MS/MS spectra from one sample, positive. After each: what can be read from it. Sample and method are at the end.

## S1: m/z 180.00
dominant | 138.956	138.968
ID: Reads as inorganic or metal-containing ion. This scan alone may not settle the call. Elutes at 677 s.

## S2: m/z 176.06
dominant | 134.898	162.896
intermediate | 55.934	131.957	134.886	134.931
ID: Reads as inorganic or metal-containing ion. This scan alone may not settle the call. Elutes at 677 s.

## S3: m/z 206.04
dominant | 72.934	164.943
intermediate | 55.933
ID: Reads as inorganic or metal-containing ion. This scan alone may not settle the call. Elutes at 678 s.

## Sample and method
Organism: Mus musculus
Instrument: ABI Sciex 5600 TripleTOF
This injection: material: serum; treatment: untreated control; genotype: wild type; chromatography: Reversed phase; ACQUITY UPLC BEH C18 (100 x 2.1mm,1.7um)
Study: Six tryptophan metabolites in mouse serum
